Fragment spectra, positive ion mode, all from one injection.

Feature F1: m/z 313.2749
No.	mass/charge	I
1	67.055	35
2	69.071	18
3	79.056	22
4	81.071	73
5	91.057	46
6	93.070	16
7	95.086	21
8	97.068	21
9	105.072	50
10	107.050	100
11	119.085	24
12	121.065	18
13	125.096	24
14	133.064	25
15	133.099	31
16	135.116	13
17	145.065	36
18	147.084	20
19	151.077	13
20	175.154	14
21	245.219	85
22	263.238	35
Best ion formula, uncertain: C19H37O3+. Retention time: 8.0 min.
Annotated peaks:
m/z 67.055 C5H7+
m/z 69.071 C5H9+
m/z 81.071 C6H9+
m/z 93.070 C7H9+
m/z 95.086 C7H11+
m/z 107.050 C7H7O+
m/z 119.085 C9H11+
m/z 121.065 C8H9O+
m/z 125.096 C8H13O+
m/z 135.116 C10H15+
m/z 263.238 C18H31O+ loss of CH6O2

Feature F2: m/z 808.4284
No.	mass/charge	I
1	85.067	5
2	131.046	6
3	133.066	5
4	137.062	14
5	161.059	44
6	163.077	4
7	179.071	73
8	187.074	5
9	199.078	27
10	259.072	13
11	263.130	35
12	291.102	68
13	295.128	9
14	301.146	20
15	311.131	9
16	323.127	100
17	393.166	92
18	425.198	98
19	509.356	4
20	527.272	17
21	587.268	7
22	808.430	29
Best ion formula, uncertain: C45H62NO12+. Retention time: 8.0 min.
Annotated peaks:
m/z 133.066 C9H9O+
m/z 161.059 C10H9O2+
m/z 179.071 C10H11O3+
m/z 263.130 C15H19O4+
m/z 291.102 C19H15O3+
m/z 323.127 C20H19O4+
m/z 587.268 C35H39O8+
m/z 808.430 C45H62NO12+ (precursor)

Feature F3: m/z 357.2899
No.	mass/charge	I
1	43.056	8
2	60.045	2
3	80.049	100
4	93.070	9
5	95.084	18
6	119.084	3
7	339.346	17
Formula candidates: C23H37N2O+ 0.78. Top candidate: [M+H]+ of C23H36N2O. Under C23H37N2O+: main product ions: 95.084 C7H11+, 93.070 C7H9+, 80.049 C5H6N+. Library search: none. Retention time: 8.0 min.

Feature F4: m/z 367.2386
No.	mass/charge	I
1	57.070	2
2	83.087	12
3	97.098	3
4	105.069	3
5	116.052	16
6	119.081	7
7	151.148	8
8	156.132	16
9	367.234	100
Low-mass fragments fit 83.087 C6H11+, 57.070 C4H9+. No formula scored well. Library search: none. Retention time: 8.0 min.

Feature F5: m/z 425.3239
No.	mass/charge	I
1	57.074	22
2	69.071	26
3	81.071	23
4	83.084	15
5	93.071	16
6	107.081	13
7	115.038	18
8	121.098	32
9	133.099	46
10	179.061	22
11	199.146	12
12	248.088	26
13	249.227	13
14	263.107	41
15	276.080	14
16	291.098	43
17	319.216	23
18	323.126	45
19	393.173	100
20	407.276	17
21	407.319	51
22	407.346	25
Low-mass fragments fit 93.071 C7H9+, 81.071 C6H9+, 69.071 C5H9+. No formula scored well. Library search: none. Retention time: 8.0 min.

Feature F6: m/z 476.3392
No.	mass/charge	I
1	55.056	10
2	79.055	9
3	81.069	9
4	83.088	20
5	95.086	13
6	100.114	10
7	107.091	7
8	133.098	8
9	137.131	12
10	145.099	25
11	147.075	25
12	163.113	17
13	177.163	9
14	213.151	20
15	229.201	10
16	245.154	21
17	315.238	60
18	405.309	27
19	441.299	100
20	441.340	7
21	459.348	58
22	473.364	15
Best ion formula, uncertain: C23H51KNO6+. Another ion of the same compound would help confirm this. Retention time: 8.0 min.

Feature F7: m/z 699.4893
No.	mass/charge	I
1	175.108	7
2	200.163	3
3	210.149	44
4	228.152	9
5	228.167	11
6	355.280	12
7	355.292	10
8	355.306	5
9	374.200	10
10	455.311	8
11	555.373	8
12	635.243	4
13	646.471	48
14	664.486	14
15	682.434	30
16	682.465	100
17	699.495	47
Likely Enniatin A, CCC(C)C1C(=O)OC(C(C)C)C(=O)N(C)C(C(C)CC)C(=O)OC(C(C)C)C(=O)N(C)C(C(C)CC)C(=O)OC(C(C)C)C(=O)N1C or a close isomer (C36H63N3O9, [M+NH4]+). Retention time: 8.0 min.
Chance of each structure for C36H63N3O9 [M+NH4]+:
Enniatin A, CCC(C)C1C(=O)OC(C(C)C)C(=O)N(C)C(C(C)CC)C(=O)OC(C(C)C)C(=O)N(C)C(C(C)CC)C(=O)OC(C(C)C)C(=O)N1C (31%)
CC(C)CC1OC(=O)C(C(C)C)N(C)C(=O)C(CC(C)C)OC(=O)C(C(C)C)N(C)C(=O)C(CC(C)C)OC(=O)C(C(C)C)N(C)C1=O (7%)
CCC(C)C1OC(=O)C(C(C)C)N(C)C(=O)C(C(C)CC)OC(=O)C(C(C)C)N(C)C(=O)C(C(C)CC)OC(=O)C(C(C)C)N(C)C1=O (6%)
Enniatin A2, CCC(C)C1C(=O)OC(C(C)C)C(=O)N(C)C(C(C)CC)C(=O)OC(C(C)C)C(=O)N(C)C(CC(C)C)C(=O)OC(C(C)C)C(=O)N1C (5%)
Enniatin C, CC(C)CC1C(=O)OC(C(C)C)C(=O)N(C)C(CC(C)C)C(=O)OC(C(C)C)C(=O)N(C)C(CC(C)C)C(=O)OC(C(C)C)C(=O)N1C (4%)
something else (47%)
Annotated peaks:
m/z 175.108 C7H15N2O3+
m/z 210.149 C12H20NO2+
m/z 355.292 C20H39N2O3+
m/z 355.306 C19H39N4O2+
m/z 646.471 C33H64N3O9+ loss of C3H3N
m/z 682.465 C36H64N3O9+ loss of NH3
m/z 699.495 C36H67N4O9+ (precursor)

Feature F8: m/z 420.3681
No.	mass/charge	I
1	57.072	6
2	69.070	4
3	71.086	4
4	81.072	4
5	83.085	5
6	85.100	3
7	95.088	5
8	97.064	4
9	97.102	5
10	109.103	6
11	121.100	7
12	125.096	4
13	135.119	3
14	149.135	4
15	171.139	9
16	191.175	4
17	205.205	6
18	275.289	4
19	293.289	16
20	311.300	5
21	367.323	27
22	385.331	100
Tentatively the lipid MG 20:0;O (C23H46O5, [M+NH4]+). Retention time: 8.1 min.
Annotated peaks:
m/z 71.086 C5H11+
m/z 83.085 C6H11+
m/z 97.064 C6H9O+
m/z 97.102 C7H13+
m/z 109.103 C8H13+
m/z 121.100 C9H13+
m/z 171.139 C10H19O2+
m/z 367.323 C23H43O3+ loss of 2 H2O + NH3
m/z 385.331 C23H45O4+ loss of H2O + NH3

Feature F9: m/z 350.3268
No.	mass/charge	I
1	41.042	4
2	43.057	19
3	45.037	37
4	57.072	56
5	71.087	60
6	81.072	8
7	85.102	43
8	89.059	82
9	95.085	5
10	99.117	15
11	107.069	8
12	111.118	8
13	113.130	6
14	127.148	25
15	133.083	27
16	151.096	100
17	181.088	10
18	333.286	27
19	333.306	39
[M+NH4]+ of C19H40O4; a weak lead is 2-[2-(2-tridecoxyethoxy)ethoxy]ethanol, CCCCCCCCCCCCCOCCOCCOCCO or something close to it. Class: Organooxygen compounds. Retention time: 8.1 min.
Chance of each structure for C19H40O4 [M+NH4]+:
2-[2-(2-tridecoxyethoxy)ethoxy]ethanol, CCCCCCCCCCCCCOCCOCCOCCO (56%)
2-[2-[2-(11-methyldodecoxy)ethoxy]ethoxy]ethanol, CC(C)CCCCCCCCCCOCCOCCOCCO (7%)
something else (37%)
Annotated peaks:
m/z 71.087 C5H11+
m/z 85.102 C6H13+
m/z 95.085 C7H11+
m/z 99.117 C7H15+
m/z 111.118 C8H15+
m/z 127.148 C9H19+
m/z 151.096 C6H15O4+

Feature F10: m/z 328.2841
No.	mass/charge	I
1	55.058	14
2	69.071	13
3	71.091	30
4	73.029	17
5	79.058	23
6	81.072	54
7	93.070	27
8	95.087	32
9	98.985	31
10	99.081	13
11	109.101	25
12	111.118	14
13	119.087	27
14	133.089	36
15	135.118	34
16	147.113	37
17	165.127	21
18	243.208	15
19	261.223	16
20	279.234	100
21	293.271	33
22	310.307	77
Best ion formula, uncertain: C19H38NO3+. Retention time: 8.1 min.
Annotated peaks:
m/z 69.071 C5H9+
m/z 73.029 C3H5O2+
m/z 93.070 C7H9+
m/z 99.081 C6H11O+
m/z 109.101 C8H13+
m/z 111.118 C8H15+
m/z 119.087 C9H11+
m/z 135.118 C10H15+
m/z 165.127 C11H17O+
m/z 261.223 C18H29O+ loss of CH9NO2
m/z 279.234 C18H31O2+ loss of CH7NO

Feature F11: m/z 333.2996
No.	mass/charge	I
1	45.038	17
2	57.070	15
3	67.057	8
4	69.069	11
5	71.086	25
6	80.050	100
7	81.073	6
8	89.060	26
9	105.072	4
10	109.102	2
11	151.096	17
Best ion formula, uncertain: C19H41O4+. Retention time: 8.1 min.

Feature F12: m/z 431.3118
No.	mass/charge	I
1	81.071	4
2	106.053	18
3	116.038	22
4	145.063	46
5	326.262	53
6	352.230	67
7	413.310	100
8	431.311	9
Composition C22H43N2O6+; not identified further. This scan alone may not settle the call. Retention time: 8.1 min.

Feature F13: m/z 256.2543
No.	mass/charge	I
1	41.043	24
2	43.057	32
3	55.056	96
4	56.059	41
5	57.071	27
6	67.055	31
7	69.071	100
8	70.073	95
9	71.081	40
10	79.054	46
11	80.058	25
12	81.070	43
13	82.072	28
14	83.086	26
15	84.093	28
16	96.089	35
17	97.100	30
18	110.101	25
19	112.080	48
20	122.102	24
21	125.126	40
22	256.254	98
Best ion formula, uncertain: C16H32NO+. The selected precursor is its M+2 isotope peak. Retention time: 8.1 min.

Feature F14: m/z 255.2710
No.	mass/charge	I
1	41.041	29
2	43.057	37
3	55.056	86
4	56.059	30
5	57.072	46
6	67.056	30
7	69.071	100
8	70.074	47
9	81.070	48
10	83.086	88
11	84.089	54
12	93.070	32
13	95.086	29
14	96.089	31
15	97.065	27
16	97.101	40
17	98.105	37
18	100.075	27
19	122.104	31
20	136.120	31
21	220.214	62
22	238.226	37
Low-mass fragments fit 83.086 C6H11+, 69.071 C5H9+. No formula scored well. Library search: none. Retention time: 8.1 min.

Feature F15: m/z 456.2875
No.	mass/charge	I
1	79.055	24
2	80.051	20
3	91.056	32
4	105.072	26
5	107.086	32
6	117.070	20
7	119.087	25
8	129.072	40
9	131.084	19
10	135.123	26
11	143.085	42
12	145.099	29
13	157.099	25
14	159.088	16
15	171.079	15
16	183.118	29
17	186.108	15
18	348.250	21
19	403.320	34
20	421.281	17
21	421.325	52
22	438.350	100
Low-mass fragments fit 107.086 C8H11+, 80.051 C5H6N+, 79.055 C6H7+. No formula scored well. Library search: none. Retention time: 8.2 min.

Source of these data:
Source given for the study: unidentified soil organisms
Mass spectrometer: TripleTOF 5600
Method: positive mode, TripleTOF 5600
Material: soil
Project: Nitrogen deposition soil samples
Tags: untargeted soil metabolomics
